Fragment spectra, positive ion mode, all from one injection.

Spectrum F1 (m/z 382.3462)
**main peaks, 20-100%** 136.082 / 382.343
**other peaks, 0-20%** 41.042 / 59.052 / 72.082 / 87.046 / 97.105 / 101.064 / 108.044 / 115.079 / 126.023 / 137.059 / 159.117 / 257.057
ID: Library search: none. No formula scored well. Fragments with one fitting formula: 72.082 C4H10N+. The spectrum may be mixed. RT 1.2 min.

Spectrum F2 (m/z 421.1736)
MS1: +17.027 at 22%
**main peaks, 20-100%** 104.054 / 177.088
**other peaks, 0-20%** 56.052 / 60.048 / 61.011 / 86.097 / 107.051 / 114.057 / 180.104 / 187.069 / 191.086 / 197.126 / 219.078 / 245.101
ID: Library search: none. Ranked ion formulas (unconfirmed): C16H29N4O7S+ (score 0.12, explains 78%). Fragments with one fitting formula: 114.057 C5H8NO2+, 86.097 C5H12N+. RT 1.2 min.

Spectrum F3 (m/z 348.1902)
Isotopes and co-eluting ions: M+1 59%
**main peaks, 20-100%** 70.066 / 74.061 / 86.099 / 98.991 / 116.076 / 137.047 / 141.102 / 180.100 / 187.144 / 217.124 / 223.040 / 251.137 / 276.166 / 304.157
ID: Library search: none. No formula scored well. Fragments with one fitting formula: 86.099 C5H12N+, 74.061 C3H8NO+, 70.066 C4H8N+. Often a marker: 86.099 (leucine or isoleucine immonium), 70.066 (proline immonium); isomers are possible. RT 1.1 min.

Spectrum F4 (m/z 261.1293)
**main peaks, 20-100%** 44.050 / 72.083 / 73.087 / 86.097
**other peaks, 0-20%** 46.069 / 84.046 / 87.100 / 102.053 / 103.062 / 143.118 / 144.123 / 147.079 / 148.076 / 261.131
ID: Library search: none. No formula scored well. Fragments with one fitting formula: 86.097 C5H12N+, 84.046 C4H6NO+, 72.083 C4H10N+, 44.050 C2H6N+. Often a marker: 86.097 (leucine or isoleucine immonium); isomers are possible. RT 1.2 min.

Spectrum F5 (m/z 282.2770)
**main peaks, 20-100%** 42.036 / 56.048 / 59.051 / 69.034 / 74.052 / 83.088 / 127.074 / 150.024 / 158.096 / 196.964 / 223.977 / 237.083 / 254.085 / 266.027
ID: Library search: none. No formula scored well. Fragments with one fitting formula: 59.051 C3H7O+. The spectrum may be mixed. RT 1.2 min.

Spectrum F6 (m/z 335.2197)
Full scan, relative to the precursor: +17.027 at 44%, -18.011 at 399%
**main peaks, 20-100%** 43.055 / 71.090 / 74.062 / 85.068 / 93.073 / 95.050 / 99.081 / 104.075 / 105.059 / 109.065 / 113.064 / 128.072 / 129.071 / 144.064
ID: Best ion formula, uncertain: C20H31O4+. Much of the strong signal is not assigned to this ion. RT 1.2 min.

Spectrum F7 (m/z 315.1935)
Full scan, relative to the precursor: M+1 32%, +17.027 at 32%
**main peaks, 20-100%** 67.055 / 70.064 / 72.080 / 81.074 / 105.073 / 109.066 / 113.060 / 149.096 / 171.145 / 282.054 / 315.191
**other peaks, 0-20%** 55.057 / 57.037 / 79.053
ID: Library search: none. No formula scored well. Fragments with one fitting formula: 72.080 C4H10N+, 70.064 C4H8N+, 67.055 C5H7+. Often a marker: 70.064 (proline immonium); isomers are possible. RT 1.2 min.

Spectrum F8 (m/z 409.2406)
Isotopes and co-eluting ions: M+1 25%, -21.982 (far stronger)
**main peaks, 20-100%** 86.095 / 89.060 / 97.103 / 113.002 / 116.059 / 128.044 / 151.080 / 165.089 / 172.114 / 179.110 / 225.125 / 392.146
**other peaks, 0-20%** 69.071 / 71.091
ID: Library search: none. No formula scored well. Fragments with one fitting formula: 172.114 C12H14N+, 97.103 C7H13+, 89.060 C4H9O2+, 69.071 C5H9+. Often a marker: 89.060 (polyethylene glycol unit); isomers are possible. RT 1.2 min.

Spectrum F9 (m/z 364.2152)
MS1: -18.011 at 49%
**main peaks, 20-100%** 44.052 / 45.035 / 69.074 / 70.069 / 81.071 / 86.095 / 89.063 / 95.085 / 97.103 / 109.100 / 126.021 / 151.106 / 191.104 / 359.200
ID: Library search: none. No formula scored well. Fragments with one fitting formula: 97.103 C7H13+, 81.071 C6H9+, 45.035 C2H5O+. RT 1.1 min.

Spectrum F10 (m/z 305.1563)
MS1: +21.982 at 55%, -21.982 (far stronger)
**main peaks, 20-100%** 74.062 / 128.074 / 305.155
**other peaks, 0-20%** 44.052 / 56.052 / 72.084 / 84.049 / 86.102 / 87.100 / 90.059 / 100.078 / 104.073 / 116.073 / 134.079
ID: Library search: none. No formula scored well. Fragments with one fitting formula: 116.073 C5H10NO2+, 104.073 C4H10NO2+, 100.078 C5H10NO+. RT 1.2 min.

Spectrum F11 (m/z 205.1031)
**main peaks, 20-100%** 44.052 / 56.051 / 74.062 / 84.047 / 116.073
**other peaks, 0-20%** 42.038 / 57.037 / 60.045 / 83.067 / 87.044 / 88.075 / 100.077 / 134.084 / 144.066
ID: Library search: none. No formula scored well. Fragments with one fitting formula: 116.073 C5H10NO2+, 60.045 C2H6NO+, 56.051 C3H6N+. RT 1.2 min.

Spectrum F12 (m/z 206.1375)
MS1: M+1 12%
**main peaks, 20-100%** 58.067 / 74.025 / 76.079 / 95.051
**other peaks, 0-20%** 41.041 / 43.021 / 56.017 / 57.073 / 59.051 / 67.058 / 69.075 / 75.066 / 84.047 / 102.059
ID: Best ion formula, uncertain: C9H20NO4+. A better scan would help confirm this. Much of the strong signal is not assigned to this ion. RT 1.2 min.

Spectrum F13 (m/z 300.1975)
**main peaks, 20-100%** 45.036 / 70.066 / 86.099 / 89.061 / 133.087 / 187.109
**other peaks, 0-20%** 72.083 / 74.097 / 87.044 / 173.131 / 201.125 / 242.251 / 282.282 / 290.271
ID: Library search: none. No formula scored well. Fragments with one fitting formula: 89.061 C4H9O2+, 86.099 C5H12N+, 74.097 C4H12N+, 72.083 C4H10N+, 70.066 C4H8N+. Often a marker: 89.061 (polyethylene glycol unit), 86.099 (leucine or isoleucine immonium), 70.066 (proline immonium); isomers are possible. RT 1.2 min.

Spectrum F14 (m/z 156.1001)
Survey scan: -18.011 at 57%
**main peaks, 20-100%** 55.020 [C3H3O+] / 97.066 [C6H9O+]
**other peaks, 0-20%** 41.043 / 42.033 / 56.053 / 71.071 / 78.036 / 81.045 / 82.055 / 83.065 / 86.102 / 96.081 / 123.081 / 129.028
ID: Best ion formula, uncertain: C8H14NO2+. RT 1.2 min.

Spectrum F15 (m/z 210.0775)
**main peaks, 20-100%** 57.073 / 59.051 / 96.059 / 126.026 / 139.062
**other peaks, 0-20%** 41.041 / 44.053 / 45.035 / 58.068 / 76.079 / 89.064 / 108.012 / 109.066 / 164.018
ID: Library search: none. No formula scored well. Fragments with one fitting formula: 59.051 C3H7O+, 45.035 C2H5O+. RT 1.2 min.

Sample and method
Species: Haliotis discus hannai
Mass spectrometer: ABI Sciex 5600 TripleTOF
Sample: method: positive ion mode, HILIC; acclimation: 30 °C for 62 days; treatment: 31 °C acute heat for 3 hours; material: hepatopancreas; chromatography: HILIC; Acquity UPLC BEH Amide (100 x 2.1mm, 1.7µm); heat exposure: group H exposure to 31°C for 3hours
Study: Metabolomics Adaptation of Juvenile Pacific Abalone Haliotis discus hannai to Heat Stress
